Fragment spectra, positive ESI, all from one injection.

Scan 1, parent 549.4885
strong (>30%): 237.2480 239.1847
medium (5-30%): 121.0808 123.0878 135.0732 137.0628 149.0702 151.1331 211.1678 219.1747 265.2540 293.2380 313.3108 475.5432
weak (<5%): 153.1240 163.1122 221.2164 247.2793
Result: Ion formula C35H65O4+; adduct and structure open. This scan alone may not settle the call. Some main peaks are unassigned, so the spectrum may be mixed. Elutes at 15.1 min.

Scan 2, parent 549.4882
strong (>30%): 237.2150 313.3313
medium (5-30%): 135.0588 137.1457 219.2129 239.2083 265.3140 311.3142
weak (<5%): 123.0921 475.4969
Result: Ion formula C35H65O4+; adduct and structure open. This scan alone may not settle the call. Elutes at 15.4 min.

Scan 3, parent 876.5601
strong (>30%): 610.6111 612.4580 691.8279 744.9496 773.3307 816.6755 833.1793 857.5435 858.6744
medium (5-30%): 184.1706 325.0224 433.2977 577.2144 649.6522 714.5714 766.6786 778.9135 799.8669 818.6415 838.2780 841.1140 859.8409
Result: Best ion formula, uncertain: C45H83NO13P+. Some main peaks are unassigned, so the spectrum may be mixed. Elutes at 15.5 min.

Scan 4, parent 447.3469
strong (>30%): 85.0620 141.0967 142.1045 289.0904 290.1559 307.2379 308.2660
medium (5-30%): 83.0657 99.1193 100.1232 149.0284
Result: Best ion formula, uncertain: C28H47O4+. This scan alone may not settle the call. Some main peaks are unassigned, so the spectrum may be mixed. Elutes at 15.5 min.

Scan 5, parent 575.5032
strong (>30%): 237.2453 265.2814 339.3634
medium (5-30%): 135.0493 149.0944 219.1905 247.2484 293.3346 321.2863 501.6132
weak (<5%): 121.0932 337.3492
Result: Best ion formula, uncertain: C37H67O4+. Elutes at 15.5 min.

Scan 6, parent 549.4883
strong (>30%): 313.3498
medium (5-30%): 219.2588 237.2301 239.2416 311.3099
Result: Ion formula C35H65O4+; adduct and structure open. This scan alone may not settle the call. Some main peaks are unassigned, so the spectrum may be mixed. Elutes at 15.6 min.

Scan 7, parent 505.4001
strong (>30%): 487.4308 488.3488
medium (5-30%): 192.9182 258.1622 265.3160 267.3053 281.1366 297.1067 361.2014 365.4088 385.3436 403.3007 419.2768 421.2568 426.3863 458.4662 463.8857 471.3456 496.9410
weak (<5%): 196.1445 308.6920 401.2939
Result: Best ion formula, uncertain: C30H53N2O4+. This scan alone may not settle the call. Some main peaks are unassigned, so the spectrum may be mixed. Elutes at 15.6 min.

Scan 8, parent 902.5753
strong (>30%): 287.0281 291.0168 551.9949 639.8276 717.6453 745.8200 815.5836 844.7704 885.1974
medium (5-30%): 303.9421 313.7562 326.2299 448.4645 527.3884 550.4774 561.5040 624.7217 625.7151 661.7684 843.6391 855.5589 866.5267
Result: Ion formula C47H85NO13P+; adduct and structure open. This ion alone may not settle the call. Elutes at 15.7 min.

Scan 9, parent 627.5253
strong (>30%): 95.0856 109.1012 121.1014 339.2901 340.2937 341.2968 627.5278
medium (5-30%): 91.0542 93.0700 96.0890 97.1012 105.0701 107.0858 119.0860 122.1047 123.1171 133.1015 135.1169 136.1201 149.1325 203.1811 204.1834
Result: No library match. No formula scored well. Small ions: 149.1325 C11H17+, 135.1169 C10H15+, 133.1015 C10H13+, 123.1171 C9H15+, 121.1014 C9H13+, 119.0860 C9H11+, 109.1012 C8H13+, 107.0858 C8H11+, 105.0701 C8H9+, 97.1012 C7H13+, 95.0856 C7H11+, 93.0700 C7H9+, 91.0542 C7H7+. Possible markers: 91.0542 (benzyl or tropylium). Elutes at 15.7 min.

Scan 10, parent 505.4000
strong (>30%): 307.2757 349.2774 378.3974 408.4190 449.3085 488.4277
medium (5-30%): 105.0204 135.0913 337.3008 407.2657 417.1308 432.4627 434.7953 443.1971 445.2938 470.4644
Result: Best ion formula, uncertain: C30H53N2O4+. This scan alone may not settle the call. Some main peaks are unassigned, so the spectrum may be mixed. Elutes at 15.8 min.

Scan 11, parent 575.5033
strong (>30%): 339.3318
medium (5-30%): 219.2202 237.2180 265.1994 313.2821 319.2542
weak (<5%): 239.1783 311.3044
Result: Ion formula C37H67O4+; adduct and structure open. This scan alone may not settle the call. Some main peaks are unassigned, so the spectrum may be mixed. Elutes at 15.8 min.

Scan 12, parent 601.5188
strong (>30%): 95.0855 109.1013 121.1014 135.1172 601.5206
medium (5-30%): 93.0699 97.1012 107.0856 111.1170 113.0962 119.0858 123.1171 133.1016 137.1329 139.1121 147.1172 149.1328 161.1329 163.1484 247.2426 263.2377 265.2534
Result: Ion C39H69O4+, likely [M+H-H2O]+ of C39H70O5; structure open. Elutes at 15.9 min.
Assigned peaks: 601.5206 C39H69O4+ precursor | 265.2534 C18H33O+ | 263.2377 C18H31O+ | 247.2426 C18H31+ | 163.1484 C12H19+ | 161.1329 C12H17+ | 149.1328 C11H17+ | 147.1172 C11H15+ | 139.1121 C9H15O+ | 137.1329 C10H17+ | 135.1172 C10H15+ | 133.1016 C10H13+ | 123.1171 C9H15+ | 121.1014 C9H13+ | 119.0858 C9H11+ | 113.0962 C7H13O+ | 111.1170 C8H15+ | 109.1013 C8H13+ | 107.0856 C8H11+ | 97.1012 C7H13+ | 95.0855 C7H11+ | 93.0699 C7H9+

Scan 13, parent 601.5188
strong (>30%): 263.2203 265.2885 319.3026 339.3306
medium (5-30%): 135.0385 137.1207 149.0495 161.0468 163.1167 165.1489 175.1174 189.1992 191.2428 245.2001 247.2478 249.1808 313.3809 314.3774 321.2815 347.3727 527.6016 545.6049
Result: Best ion formula, uncertain: C39H69O4+. Elutes at 15.9 min.

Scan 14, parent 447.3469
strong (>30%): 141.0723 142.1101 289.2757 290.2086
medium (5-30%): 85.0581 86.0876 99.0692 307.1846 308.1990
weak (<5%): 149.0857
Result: Best ion formula, uncertain: C28H47O4+. Some main peaks are unassigned, so the spectrum may be mixed. Elutes at 16.0 min.

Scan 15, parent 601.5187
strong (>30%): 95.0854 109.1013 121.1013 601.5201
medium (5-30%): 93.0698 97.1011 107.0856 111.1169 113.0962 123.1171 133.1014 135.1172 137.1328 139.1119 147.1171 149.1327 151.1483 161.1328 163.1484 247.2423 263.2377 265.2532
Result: Ion C39H69O4+, likely [M+H-H2O]+ of C39H70O5; structure open. Elutes at 16.0 min.
Assigned peaks: 601.5201 C39H69O4+ precursor | 265.2532 C18H33O+ | 263.2377 C18H31O+ | 247.2423 C18H31+ | 163.1484 C12H19+ | 161.1328 C12H17+ | 151.1483 C11H19+ | 149.1327 C11H17+ | 147.1171 C11H15+ | 139.1119 C9H15O+ | 137.1328 C10H17+ | 135.1172 C10H15+ | 133.1014 C10H13+ | 123.1171 C9H15+ | 121.1013 C9H13+ | 113.0962 C7H13O+ | 111.1169 C8H15+ | 109.1013 C8H13+ | 107.0856 C8H11+ | 97.1011 C7H13+ | 95.0854 C7H11+ | 93.0698 C7H9+

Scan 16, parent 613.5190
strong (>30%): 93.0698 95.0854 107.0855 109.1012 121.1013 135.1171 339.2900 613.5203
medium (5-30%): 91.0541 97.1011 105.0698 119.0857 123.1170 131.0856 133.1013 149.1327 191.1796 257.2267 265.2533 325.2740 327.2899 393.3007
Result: Best ion formula, uncertain: C40H69O4+. Elutes at 16.1 min.
Assigned peaks: 613.5203 C40H69O4+ precursor | 393.3007 C24H41O4+ | 339.2900 C21H39O3+ | 327.2899 C20H39O3+ | 325.2740 C20H37O3+ | 265.2533 C18H33O+ | 257.2267 C19H29+ | 191.1796 C14H23+ | 149.1327 C11H17+ | 135.1171 C10H15+ | 133.1013 C10H13+ | 131.0856 C10H11+ | 123.1170 C9H15+ | 121.1013 C9H13+ | 119.0857 C9H11+ | 109.1012 C8H13+ | 107.0855 C8H11+ | 105.0698 C8H9+ | 97.1011 C7H13+ | 95.0854 C7H11+ | 93.0698 C7H9+ | 91.0541 C7H7+

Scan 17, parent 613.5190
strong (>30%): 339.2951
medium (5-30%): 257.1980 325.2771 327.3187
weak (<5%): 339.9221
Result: Ion formula C40H69O4+; adduct and structure open. This scan alone may not settle the call. Some main peaks are unassigned, so the spectrum may be mixed. Elutes at 16.1 min.

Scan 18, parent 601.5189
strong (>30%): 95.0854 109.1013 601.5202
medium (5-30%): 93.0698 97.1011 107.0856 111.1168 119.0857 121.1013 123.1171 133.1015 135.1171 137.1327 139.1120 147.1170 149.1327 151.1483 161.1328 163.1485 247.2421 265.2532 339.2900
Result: Ion C39H69O4+, likely [M+H-H2O]+ of C39H70O5; structure open. Elutes at 16.2 min.
Assigned peaks: 601.5202 C39H69O4+ precursor | 339.2900 C21H39O3+ | 265.2532 C18H33O+ | 247.2421 C18H31+ | 163.1485 C12H19+ | 161.1328 C12H17+ | 151.1483 C11H19+ | 149.1327 C11H17+ | 147.1170 C11H15+ | 139.1120 C9H15O+ | 137.1327 C10H17+ | 135.1171 C10H15+ | 133.1015 C10H13+ | 123.1171 C9H15+ | 121.1013 C9H13+ | 119.0857 C9H11+ | 111.1168 C8H15+ | 109.1013 C8H13+ | 107.0856 C8H11+ | 97.1011 C7H13+ | 95.0854 C7H11+ | 93.0698 C7H9+

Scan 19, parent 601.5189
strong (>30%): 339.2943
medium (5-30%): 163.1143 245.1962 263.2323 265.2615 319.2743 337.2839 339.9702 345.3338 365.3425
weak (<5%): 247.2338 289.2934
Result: Best ion formula, uncertain: C39H69O4+. Some main peaks are unassigned, so the spectrum may be mixed. Elutes at 16.2 min.

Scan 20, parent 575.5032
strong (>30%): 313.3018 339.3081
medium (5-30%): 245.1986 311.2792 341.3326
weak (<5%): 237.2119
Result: Ion formula C37H67O4+; adduct and structure open. This scan alone may not settle the call. Some main peaks are unassigned, so the spectrum may be mixed. Elutes at 16.2 min.

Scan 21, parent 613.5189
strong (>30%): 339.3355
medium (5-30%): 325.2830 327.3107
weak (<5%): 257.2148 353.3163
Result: Ion formula C40H69O4+; adduct and structure open. This scan alone may not settle the call. Some main peaks are unassigned, so the spectrum may be mixed. Elutes at 16.3 min.

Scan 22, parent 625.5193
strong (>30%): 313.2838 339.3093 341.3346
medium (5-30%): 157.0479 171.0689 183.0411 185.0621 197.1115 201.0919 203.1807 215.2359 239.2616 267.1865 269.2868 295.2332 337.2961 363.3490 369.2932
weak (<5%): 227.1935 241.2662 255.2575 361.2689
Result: Ion formula C41H69O4+; adduct and structure open. This scan alone may not settle the call. Some main peaks are unassigned, so the spectrum may be mixed. Elutes at 16.3 min.

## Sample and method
Organism: Homo sapiens
Acquired on: LTQ Orbitrap Velos
Run details: material: cultured cells (lipid extract); method: positive ion mode lipidomics, LC-MS/MS; time: 72 h; dose: 30 uM; strain: Huh7 cell line
Data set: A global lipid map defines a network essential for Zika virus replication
Tags: lipidomics, Zika virus
